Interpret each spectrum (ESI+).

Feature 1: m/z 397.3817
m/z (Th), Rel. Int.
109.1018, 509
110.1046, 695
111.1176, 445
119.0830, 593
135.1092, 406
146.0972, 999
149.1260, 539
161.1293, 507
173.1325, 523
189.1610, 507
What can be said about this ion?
Composition C29H49+; not identified further. Possibly formed in the source. Some main peaks are unassigned, so the spectrum may be mixed. It comes off at 9.1 min. Collision energy 20.

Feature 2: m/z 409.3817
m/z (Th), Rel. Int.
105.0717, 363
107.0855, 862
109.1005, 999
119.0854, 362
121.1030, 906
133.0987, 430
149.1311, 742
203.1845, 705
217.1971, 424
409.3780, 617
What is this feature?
Best ion formula, uncertain: C30H49+. This scan alone may not settle the call. Some main peaks are unassigned, so the spectrum may be mixed. It comes off at 9.1 min. Collision energy 20.

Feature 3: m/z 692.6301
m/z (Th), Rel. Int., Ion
147.1180, 330, C11H15+
149.1320, 149, C11H17+
161.1327, 253, C12H17+
163.1510, 115, 
175.1391, 327, 
243.2148, 124, 
397.3606, 277, 
397.3835, 999, C29H49+
398.3928, 544, 
399.3746, 73, 
What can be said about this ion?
C47H82NO2+; most likely C47H78O2 as [M+NH4]+. No structure assigned. Class: Steroids and steroid derivatives. It comes off at 9.1 min. Collision energy 20.
Candidates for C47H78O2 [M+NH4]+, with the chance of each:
SE 29:1/18:3, CCC=CCC=CCC=CCCCCCCCC(=O)OC1CCC2(C)C(=CCC3C2CCC2(C)C(C(C)CCC(CC)C(C)C)CCC32)C1 0.15
CCCCCC=CCC=CCC=CCCCCC(=O)OC1CCC2(C)C(=CCC3C2CCC2(C)C(C(C)CCC(CC)C(C)C)CCC32)C1 0.11
CCCCCCCCCC=CC=CCCCCCC(=O)OC1CCC2(C)C(=CCC3C2CCC2(C)C(C(C)C=CC(C)C(C)C)CCC32)C1 0.07
CCC=CCC=CCC=CCCCCCCCCC(=O)OC1CCC2(C)C(=CCC3C2CCC2(C)C(C(C)CCC(C)C(C)C)CCC32)C1 0.06
none of these 0.61

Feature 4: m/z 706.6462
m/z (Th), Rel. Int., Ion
121.0992, 309, 
135.1177, 440, C10H15+
147.1059, 429, 
149.1319, 535, C11H17+
177.1616, 267, 
191.1785, 569, C14H23+
203.1755, 424, 
205.1915, 921, 
409.3816, 999, C30H49+
410.3803, 381, C29H48N+
Annotation?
Best ion formula, uncertain: C48H84NO2+. It comes off at 9.1 min. Collision energy 20.

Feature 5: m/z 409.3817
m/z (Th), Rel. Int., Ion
107.0857, 764, C8H11+
109.0968, 329, 
109.1029, 658, C8H13+
119.0823, 325, 
121.0997, 557, C9H13+
133.1000, 507, C10H13+
135.1155, 999, C10H15+
147.1203, 428, 
149.1324, 682, C11H17+
161.1330, 408, C12H17+
Identity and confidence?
Best ion formula, uncertain: C30H49+. Possibly formed in the source. It comes off at 9.1 min. Collision energy 20.

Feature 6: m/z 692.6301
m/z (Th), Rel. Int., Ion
119.0847, 46, C9H11+
135.1134, 46, 
137.1297, 49, 
149.1377, 76, 
161.1355, 93, 
201.1608, 83, 
217.1967, 101, C16H25+
243.2019, 76, 
397.3797, 999, C29H49+
398.3851, 318, 
What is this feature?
C47H82NO2+; most likely C47H78O2 as [M+NH4]+. No structure assigned. Class: Steroids and steroid derivatives. It comes off at 9.1 min. Collision energy 20.
Candidates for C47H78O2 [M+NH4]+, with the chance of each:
CCCCCC=CCC=CCC=CCCCCC(=O)OC1CCC2(C)C(=CCC3C2CCC2(C)C(C(C)CCC(CC)C(C)C)CCC32)C1 0.16
SE 29:1/18:3, CCC=CCC=CCC=CCCCCCCCC(=O)OC1CCC2(C)C(=CCC3C2CCC2(C)C(C(C)CCC(CC)C(C)C)CCC32)C1 0.14
CCCCCCCCCC=CC=CCCCCCC(=O)OC1CCC2(C)C(=CCC3C2CCC2(C)C(C(C)C=CC(C)C(C)C)CCC32)C1 0.08
none of these 0.62

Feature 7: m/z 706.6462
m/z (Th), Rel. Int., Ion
109.1028, 405, C8H13+
135.1180, 280, C10H15+
149.1346, 549, 
163.1485, 234, C12H19+
191.1833, 349, 
203.1770, 365, 
217.1951, 336, C16H25+
285.2571, 237, C21H33+
409.3790, 999, C30H49+
410.3786, 366, C29H48N+
What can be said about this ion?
Composition C48H84NO2+; not identified further. This scan alone may not settle the call. It comes off at 9.1 min. Collision energy 20.

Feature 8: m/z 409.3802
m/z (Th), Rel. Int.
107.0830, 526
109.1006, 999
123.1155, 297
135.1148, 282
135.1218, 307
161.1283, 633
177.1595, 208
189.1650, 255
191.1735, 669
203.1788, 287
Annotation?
Best ion formula, uncertain: C30H49+. Possibly formed in the source. Some main peaks are unassigned, so the spectrum may be mixed. It comes off at 9.1 min. Collision energy 20.

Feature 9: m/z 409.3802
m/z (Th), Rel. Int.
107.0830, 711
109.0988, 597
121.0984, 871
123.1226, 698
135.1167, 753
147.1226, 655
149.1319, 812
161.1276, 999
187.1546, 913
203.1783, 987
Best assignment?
Best ion formula, uncertain: C30H49+. Possibly formed in the source. Some main peaks are unassigned, so the spectrum may be mixed. It comes off at 9.1 min. Collision energy 20.

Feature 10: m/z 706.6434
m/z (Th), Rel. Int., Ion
111.1138, 263, 
135.1131, 534, 
149.1336, 211, C11H17+
177.1563, 360, 
191.1811, 428, C14H23+
203.1792, 227, C15H23+
205.1969, 226, C15H25+
217.1903, 355, 
409.3743, 999, 
409.3975, 420, 
What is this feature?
Best ion formula, uncertain: C48H84NO2+. This scan alone may not settle the call. It comes off at 9.1 min. Collision energy 20.

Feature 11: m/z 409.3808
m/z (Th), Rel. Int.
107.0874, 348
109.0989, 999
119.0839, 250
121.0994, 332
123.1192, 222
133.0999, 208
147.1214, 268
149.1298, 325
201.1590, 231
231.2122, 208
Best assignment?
Best ion formula, uncertain: C30H49+. Possibly formed in the source. Some main peaks are unassigned, so the spectrum may be mixed. It comes off at 9.1 min. Collision energy 20.

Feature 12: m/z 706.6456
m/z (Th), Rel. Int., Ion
109.0976, 602, 
123.1159, 172, C9H15+
135.1141, 158, 
149.1316, 417, C11H17+
163.1542, 190, 
177.1683, 235, 
191.1750, 279, 
203.1756, 248, 
217.1929, 169, C16H25+
409.3882, 999, 
Which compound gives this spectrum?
Best ion formula, uncertain: C48H84NO2+. This scan alone may not settle the call. It comes off at 9.1 min. Collision energy 20.

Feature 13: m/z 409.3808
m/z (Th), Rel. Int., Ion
107.0822, 430, 
107.0896, 385, 
109.1020, 999, C8H13+
121.0980, 232, 
135.1183, 652, C10H15+
149.1308, 304, C11H17+
161.1310, 536, C12H17+
163.1488, 343, C12H19+
191.1789, 285, C14H23+
271.2192, 251, 
What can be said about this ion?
Best ion formula, uncertain: C30H49+. Possibly formed in the source. It comes off at 9.1 min. Collision energy 20.

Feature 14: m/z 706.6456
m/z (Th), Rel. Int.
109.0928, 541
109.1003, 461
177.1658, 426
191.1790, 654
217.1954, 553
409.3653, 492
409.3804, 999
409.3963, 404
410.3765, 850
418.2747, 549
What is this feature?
Best ion formula, uncertain: C48H84NO2+. Some main peaks are unassigned, so the spectrum may be mixed. It comes off at 9.1 min. Collision energy 20.

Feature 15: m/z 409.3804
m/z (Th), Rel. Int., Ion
105.0709, 234, C8H9+
107.0871, 539, C8H11+
109.0979, 999, 
121.1009, 415, C9H13+
135.1174, 286, C10H15+
149.1364, 493, 
189.1675, 197, 
191.1806, 754, C14H23+
192.1692, 213, 
205.1943, 175, C15H25+
Which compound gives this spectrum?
Composition C30H49+; not identified further. It comes off at 9.1 min. Collision energy 20.

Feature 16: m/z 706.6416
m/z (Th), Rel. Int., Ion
103.1188, 367, 
109.0973, 283, 
121.1022, 281, C9H13+
149.1253, 255, 
163.1458, 502, 
189.1584, 263, 
191.1792, 599, C14H23+
203.1773, 403, C15H23+
218.2015, 351, 
409.3803, 999, C30H49+
Which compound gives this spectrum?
C48H84NO2+; most likely C48H80O2 as [M+NH4]+. No structure assigned. This scan alone may not settle the call. It comes off at 9.1 min. Collision energy 20.
Candidates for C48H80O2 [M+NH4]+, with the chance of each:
CCCCCC=CCC=CCCCCCCCC(=O)OC1CCC2(C)C3CCC4(C)C(C(C)CCC=C(C)C)CCC4(C)C3=CCC2C1(C)C 0.20
C=C(C)C1CCC2(C)CCC3(C)C(CCC4C5(C)CCC(OC(=O)CC=CCCCCCCCC=CCCCCC)C(C)(C)C5CCC43C)C12 0.14
CCCCCC=CCC=CCCCCCCCC(=O)OC1CCC23CC24CCC2(C)C(C(C)CCC=C(C)C)CCC2(C)C4CCC3C1(C)C 0.04
C=C(C)C(C)CCC(C)C1CCC2(C)C3CCC4C(C)C(OC(=O)CCCCCCCC=CCC=CCCCCC)CCC45CC35CCC12C 0.04
CCCCCC=CCC=CCCCCCCCC(=O)OC1CCC2(C)C(CCC3(C)C2CC=C2C4C(C)C(C)CCC4(C)CCC23C)C1(C)C 0.03
none of these 0.55

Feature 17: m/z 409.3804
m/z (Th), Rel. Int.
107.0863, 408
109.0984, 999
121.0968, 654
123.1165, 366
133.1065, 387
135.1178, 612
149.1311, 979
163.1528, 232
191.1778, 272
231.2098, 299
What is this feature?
Best ion formula, uncertain: C30H49+. This scan alone may not settle the call. Some main peaks are unassigned, so the spectrum may be mixed. It comes off at 9.1 min. Collision energy 20.

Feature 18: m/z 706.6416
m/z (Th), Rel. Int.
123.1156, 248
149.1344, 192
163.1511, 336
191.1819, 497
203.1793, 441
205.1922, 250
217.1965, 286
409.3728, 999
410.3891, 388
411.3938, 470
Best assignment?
Best ion formula, uncertain: C48H84NO2+. This scan alone may not settle the call. Some main peaks are unassigned, so the spectrum may be mixed. It comes off at 9.1 min. Collision energy 20.

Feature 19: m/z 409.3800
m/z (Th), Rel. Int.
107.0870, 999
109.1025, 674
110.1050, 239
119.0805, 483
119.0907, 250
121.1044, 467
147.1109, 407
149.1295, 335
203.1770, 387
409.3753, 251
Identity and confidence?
Best ion formula, uncertain: C30H49+. Some main peaks are unassigned, so the spectrum may be mixed. It comes off at 9.1 min. Collision energy 20.

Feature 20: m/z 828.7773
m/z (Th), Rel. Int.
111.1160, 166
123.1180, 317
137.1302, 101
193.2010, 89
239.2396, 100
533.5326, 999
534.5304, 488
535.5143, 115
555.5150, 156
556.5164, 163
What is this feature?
By mass alone: 123.1180 C9H15+, 111.1160 C8H15+. It comes off at 9.1 min. Collision energy 20.

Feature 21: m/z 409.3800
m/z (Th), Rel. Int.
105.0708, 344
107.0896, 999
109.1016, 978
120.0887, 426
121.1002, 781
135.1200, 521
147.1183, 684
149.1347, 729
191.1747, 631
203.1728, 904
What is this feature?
Best ion formula, uncertain: C30H49+. Some main peaks are unassigned, so the spectrum may be mixed. It comes off at 9.1 min. Collision energy 20.

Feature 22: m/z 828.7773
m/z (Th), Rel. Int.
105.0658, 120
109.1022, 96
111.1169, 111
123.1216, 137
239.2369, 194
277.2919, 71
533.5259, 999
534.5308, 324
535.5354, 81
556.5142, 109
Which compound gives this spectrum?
By mass alone: 111.1169 C8H15+, 109.1022 C8H13+. It comes off at 9.1 min. Collision energy 20.

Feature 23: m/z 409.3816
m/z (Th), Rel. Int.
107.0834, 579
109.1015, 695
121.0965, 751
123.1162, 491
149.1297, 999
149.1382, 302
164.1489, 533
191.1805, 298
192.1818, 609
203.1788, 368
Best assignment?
Best ion formula, uncertain: C30H49+. Some main peaks are unassigned, so the spectrum may be mixed. It comes off at 9.2 min. Collision energy 20.

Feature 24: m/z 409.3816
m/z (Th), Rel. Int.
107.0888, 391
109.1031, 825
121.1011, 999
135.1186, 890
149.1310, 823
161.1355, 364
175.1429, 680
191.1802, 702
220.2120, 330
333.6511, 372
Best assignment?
Best ion formula, uncertain: C30H49+. Some main peaks are unassigned, so the spectrum may be mixed. It comes off at 9.2 min. Collision energy 20.

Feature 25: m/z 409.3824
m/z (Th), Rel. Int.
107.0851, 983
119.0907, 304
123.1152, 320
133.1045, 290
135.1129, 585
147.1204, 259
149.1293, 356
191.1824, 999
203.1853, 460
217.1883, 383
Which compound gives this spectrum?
Best ion formula, uncertain: C30H49+. Some main peaks are unassigned, so the spectrum may be mixed. It comes off at 9.2 min. Collision energy 20.

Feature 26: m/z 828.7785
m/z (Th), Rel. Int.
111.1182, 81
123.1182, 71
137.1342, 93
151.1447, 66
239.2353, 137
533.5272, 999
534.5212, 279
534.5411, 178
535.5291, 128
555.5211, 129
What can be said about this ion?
By mass alone: 137.1342 C10H17+, 123.1182 C9H15+, 111.1182 C8H15+. It comes off at 9.2 min. Collision energy 20.

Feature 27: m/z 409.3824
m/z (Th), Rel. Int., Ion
107.0843, 817, C8H11+
109.1010, 864, C8H13+
121.1028, 616, C9H13+
123.1127, 592, 
133.1080, 221, 
135.1173, 999, C10H15+
149.1316, 845, C11H17+
191.1725, 546, 
191.1805, 411, C14H23+
203.1796, 357, C15H23+
Best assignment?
Best ion formula, uncertain: C30H49+. It comes off at 9.2 min. Collision energy 20.

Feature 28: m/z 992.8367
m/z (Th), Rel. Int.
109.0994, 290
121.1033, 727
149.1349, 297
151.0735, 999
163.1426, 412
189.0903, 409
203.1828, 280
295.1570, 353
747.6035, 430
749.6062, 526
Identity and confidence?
By mass alone: 163.1426 C7H19N2O2+. It comes off at 9.2 min. Collision energy 20.

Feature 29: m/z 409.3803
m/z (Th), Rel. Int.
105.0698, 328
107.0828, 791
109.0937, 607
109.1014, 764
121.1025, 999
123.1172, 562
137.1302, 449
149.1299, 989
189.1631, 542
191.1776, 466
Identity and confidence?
Composition C30H49+; not identified further. This scan alone may not settle the call. Some main peaks are unassigned, so the spectrum may be mixed. It comes off at 9.2 min. Collision energy 20.

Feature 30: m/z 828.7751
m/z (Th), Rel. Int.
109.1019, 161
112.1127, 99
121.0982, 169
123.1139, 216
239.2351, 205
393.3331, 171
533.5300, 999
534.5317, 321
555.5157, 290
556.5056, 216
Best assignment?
By mass alone: 112.1127 C7H14N+, 109.1019 C8H13+. It comes off at 9.2 min. Collision energy 20.

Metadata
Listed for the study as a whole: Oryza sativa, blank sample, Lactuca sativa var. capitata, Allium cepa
Mass spectrometer: Waters Xevo G2 Q-Tof
Sample metadata: tissue: calyx; organism: Fragaria x ananassa
Dataset: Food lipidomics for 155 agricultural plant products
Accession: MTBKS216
